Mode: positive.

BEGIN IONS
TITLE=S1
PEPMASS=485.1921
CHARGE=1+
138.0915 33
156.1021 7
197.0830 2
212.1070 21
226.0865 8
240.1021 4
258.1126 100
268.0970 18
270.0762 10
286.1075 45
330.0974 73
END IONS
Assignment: Candidate ion formulas, none certain: C25H29N2O8+ 0.81. If C25H29N2O8+: fragments: 330.0974 C17H16NO6+, 286.1075 C16H16NO4+, 270.0762 C15H12NO4+, 268.0970 C16H14NO3+, 258.1126 C15H16NO3+, 240.1021 C15H14NO2+, 226.0865 C14H12NO2+, 212.1070 C14H14NO+, 156.1021 C8H14NO2+, 138.0915 C8H12NO+. Observed at 4.3 min.

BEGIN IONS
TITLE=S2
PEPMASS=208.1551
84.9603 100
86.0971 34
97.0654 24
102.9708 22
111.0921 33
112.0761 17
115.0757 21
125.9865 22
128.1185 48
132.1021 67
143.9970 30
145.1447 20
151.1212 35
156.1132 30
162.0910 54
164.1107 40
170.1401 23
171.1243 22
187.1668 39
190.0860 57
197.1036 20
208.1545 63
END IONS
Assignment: By mass alone: 170.1401 C7H16N5+, 145.1447 C6H17N4+, 132.1021 C6H14NO2+, 128.1185 C6H14N3+, 111.0921 C6H11N2+, 86.0971 C5H12N+. Often a marker: 86.0971 (leucine or isoleucine immonium); isomers are possible. Observed at 4.3 min.

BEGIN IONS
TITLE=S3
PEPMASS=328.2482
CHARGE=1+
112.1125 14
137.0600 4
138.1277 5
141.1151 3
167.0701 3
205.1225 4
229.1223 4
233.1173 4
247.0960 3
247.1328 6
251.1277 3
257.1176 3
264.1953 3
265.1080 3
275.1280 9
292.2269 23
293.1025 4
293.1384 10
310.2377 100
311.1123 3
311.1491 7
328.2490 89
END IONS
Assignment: C18H34NO4+; most likely C18H33NO4 as [M+H]+. No structure assigned. Estimated probability 0.82. Observed at 4.7 min.
Fragment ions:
  112.1125 = C7H14N+
  138.1277 = C9H16N+
  292.2269 = C18H30NO2+
  310.2377 = C18H32NO3+
  328.2490 = C18H34NO4+ (precursor)

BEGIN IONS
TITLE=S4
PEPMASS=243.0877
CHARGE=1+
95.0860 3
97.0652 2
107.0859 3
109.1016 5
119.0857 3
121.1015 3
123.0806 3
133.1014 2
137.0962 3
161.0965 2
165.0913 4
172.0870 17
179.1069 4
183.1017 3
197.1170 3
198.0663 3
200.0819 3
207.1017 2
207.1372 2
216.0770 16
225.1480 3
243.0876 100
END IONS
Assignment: Likely lumichrome, Cc1cc2nc3[nH]c(=O)[nH]c(=O)c3nc2cc1C or a close isomer (C12H10N4O2, [M+H]+). Observed at 5.2 min.

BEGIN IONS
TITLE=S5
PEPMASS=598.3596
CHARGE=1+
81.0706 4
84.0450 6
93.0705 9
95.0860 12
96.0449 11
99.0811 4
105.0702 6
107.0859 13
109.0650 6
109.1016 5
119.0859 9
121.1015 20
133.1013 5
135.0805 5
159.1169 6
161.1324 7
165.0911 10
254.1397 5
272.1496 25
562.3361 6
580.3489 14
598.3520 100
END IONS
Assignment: Candidate ion formulas, none certain: C31H52NO10+ 0.88. If C31H52NO10+: peaks explained: 580.3489 C31H50NO9+, 272.1496 C13H22NO5+, 254.1397 C13H20NO4+, 165.0911 C10H13O2+, 161.1324 C12H17+, 159.1169 C12H15+, 135.0805 C9H11O+, 133.1013 C10H13+, 121.1015 C9H13+, 119.0859 C9H11+, 109.1016 C8H13+, 109.0650 C7H9O+, 107.0859 C8H11+, 105.0702 C8H9+, 99.0811 C6H11O+, 96.0449 C5H6NO+, 95.0860 C7H11+, 93.0705 C7H9+, 84.0450 C4H6NO+, 81.0706 C6H9+. Precursor loses H2O to 580.3489. Observed at 5.3 min.

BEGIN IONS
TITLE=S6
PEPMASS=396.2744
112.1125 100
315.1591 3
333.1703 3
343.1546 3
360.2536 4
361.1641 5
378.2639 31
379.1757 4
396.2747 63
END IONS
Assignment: C22H38NO5+; most likely C22H37NO5 as [M+H]+. No structure assigned. Estimated probability 0.75. Observed at 6.2 min.
Fragment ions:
  112.1125 = C7H14N+
  378.2639 = C22H36NO4+
  396.2747 = C22H38NO5+ (precursor)

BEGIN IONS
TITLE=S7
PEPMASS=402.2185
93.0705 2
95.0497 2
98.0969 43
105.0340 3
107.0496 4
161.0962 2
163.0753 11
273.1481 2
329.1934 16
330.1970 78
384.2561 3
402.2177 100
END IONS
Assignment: Candidate ion formulas, none certain: C25H28N3O2+ 0.09. By mass alone: 98.0969 C6H12N+. Observed at 6.5 min.

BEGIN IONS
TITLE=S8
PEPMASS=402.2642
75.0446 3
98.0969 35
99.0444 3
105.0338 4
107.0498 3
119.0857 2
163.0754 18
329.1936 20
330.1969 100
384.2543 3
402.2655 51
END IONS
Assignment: Ion formula C24H36NO4+; adduct and structure open. Observed at 6.5 min.

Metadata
Source given for the study: environmental samples
Acquired on: Q Exactive
Preparation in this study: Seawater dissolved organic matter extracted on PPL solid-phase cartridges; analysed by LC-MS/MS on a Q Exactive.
Sample: extract: PPL solid phase extraction; material: seawater dissolved organic matter (PPL extract); setting: coastal survey (SMART)
Title: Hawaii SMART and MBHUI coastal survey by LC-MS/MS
Keywords: DOM, Hawaii, Non-targeted LC-MS/MS
Accession: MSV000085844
